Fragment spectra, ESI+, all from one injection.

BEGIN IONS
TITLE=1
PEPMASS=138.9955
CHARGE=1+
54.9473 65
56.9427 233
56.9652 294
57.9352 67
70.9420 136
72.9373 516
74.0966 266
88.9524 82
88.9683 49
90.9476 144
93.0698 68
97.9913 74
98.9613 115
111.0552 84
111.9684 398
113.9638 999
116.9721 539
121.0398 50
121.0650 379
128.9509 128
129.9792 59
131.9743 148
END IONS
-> Reads as inorganic or metal-containing ion. Confidence 0.80. Retention time: 4.7 min.

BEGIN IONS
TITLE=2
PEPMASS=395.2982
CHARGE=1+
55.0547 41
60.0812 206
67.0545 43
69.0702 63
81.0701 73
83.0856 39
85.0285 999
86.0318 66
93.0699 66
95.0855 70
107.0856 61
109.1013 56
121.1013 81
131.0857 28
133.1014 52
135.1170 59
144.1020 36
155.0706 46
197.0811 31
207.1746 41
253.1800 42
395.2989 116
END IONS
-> Best ion formula, uncertain: C23H40NO4+. What was isolated is the M+1 isotope of that ion. Confidence 0.73. Retention time: 4.7 min.

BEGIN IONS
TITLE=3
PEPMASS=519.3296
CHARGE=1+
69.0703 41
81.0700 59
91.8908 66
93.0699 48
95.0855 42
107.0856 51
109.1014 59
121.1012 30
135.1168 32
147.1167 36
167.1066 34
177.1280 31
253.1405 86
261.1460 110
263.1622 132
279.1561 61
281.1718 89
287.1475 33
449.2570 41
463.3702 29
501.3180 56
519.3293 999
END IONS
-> Best ion formula, uncertain: C28H48NaO7+. This ion alone may not settle the call. Confidence 0.66. Retention time: 4.9 min.

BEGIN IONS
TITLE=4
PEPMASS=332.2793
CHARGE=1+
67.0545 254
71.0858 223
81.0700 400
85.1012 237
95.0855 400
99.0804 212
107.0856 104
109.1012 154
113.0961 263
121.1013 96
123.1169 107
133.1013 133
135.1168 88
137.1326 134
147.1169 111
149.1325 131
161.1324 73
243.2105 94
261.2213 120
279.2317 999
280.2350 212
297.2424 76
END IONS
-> Ion C18H38NO4+, likely [M+NH4]+ of C18H34O4; structure open. Confidence 0.98. Retention time: 4.8 min.

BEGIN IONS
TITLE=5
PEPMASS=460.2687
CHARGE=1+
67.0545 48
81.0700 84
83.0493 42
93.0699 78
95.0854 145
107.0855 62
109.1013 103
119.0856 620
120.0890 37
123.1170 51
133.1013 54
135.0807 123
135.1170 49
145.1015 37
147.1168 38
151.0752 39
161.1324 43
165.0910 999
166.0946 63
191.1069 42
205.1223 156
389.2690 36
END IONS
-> Best ion formula, uncertain: C26H38NO6+. This spectrum alone may not be enough to confirm it. Confidence 0.66. Retention time: 4.8 min.

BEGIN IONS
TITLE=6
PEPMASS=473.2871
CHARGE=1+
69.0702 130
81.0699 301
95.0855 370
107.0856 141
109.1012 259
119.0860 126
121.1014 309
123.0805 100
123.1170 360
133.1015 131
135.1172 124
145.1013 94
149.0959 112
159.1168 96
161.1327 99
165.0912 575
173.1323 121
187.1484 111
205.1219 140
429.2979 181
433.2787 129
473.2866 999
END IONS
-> Best ion formula, uncertain: C26H42NaO6+. A better scan would help confirm this. Confidence 0.79. Retention time: 4.9 min.

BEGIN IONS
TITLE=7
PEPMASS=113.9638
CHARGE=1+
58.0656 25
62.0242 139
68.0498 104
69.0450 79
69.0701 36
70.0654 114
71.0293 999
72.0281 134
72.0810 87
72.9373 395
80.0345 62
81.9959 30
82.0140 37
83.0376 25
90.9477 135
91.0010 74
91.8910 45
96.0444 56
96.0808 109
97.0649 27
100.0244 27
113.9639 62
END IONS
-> Unassigned. Retention time: 4.7 min.

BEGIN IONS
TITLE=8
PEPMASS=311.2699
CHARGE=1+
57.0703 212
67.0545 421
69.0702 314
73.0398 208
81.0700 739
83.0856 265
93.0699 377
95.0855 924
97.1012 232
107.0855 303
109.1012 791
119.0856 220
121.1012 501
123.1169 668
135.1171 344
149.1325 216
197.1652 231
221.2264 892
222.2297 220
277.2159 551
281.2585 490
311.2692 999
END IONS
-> Candidate ion formulas, none certain: C18H35N2O2+, score 0.29. Losses from the precursor: CH2O to 281.2585. Small ions: 123.1169 C9H15+, 121.1012 C9H13+, 109.1012 C8H13+, 95.0855 C7H11+, 81.0700 C6H9+. Retention time: 4.9 min.

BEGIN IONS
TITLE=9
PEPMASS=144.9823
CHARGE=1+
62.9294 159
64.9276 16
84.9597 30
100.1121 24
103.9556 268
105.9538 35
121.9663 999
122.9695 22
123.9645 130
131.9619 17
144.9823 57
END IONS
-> Reads as inorganic or metal-containing ion. Confidence 0.80. Retention time: 4.7 min.

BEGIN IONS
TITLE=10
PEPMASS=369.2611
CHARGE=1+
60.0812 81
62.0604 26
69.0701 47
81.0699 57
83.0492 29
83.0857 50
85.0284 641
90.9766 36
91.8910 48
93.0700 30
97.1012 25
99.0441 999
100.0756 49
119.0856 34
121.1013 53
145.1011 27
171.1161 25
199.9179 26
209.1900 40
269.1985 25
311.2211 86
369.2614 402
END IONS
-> Small ions: 121.1013 C9H13+, 99.0441 C5H7O2+, 85.0284 C4H5O2+, 81.0699 C6H9+, 60.0812 C3H10N+. Retention time: 4.8 min.

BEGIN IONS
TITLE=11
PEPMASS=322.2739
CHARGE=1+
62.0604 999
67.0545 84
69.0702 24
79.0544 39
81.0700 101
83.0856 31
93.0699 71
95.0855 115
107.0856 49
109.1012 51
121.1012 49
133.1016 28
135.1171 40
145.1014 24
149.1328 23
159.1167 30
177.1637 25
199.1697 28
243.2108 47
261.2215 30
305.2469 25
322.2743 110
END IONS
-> Tentatively the lipid NAE 18:3 (C20H35NO2, [M+H]+). Confidence 0.97. Retention time: 4.7 min.

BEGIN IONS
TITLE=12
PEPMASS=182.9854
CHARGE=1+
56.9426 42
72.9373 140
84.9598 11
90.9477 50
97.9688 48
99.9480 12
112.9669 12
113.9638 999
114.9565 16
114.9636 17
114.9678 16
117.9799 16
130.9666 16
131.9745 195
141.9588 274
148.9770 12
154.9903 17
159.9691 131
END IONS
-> Reads as inorganic or metal-containing ion. Confidence 0.80. Retention time: 4.7 min.

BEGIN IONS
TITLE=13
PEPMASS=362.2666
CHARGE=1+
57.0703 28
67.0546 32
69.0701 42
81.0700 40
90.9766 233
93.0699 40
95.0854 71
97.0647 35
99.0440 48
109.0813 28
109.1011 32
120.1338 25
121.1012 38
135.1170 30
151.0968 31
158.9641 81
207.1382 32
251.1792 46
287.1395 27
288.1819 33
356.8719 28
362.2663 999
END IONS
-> Best ion formula, uncertain: C20H37NNaO3+. Retention time: 4.7 min.

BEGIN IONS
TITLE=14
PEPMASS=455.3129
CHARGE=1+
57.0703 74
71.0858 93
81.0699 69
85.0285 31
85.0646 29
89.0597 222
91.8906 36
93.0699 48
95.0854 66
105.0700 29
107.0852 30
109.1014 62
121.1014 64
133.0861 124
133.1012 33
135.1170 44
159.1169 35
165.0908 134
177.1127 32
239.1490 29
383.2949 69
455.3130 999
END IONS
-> Best ion formula, uncertain: C27H44NaO4+. This ion alone may not settle the call. Confidence 0.64. Retention time: 4.7 min.

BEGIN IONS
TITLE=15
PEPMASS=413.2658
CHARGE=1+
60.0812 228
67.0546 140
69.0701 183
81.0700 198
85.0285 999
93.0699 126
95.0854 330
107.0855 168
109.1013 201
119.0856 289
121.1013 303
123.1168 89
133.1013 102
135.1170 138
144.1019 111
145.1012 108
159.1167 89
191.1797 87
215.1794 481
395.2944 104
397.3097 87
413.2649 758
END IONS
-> Ion C24H38NaO4+, likely [M+Na]+ of C24H38O4; structure open. A better scan would help confirm this. Confidence 0.74. Retention time: 4.7 min.

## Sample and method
Organism: Homo sapiens
Instrument: Q Exactive
Preparation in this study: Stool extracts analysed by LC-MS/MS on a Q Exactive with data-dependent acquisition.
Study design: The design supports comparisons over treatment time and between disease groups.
This injection: clinical group: Crohn's disease; material: feces; time: week 3
Dataset: Untargeted Metabolomics Samples UCSD
Tags: untargeted metabolomics, LCMS
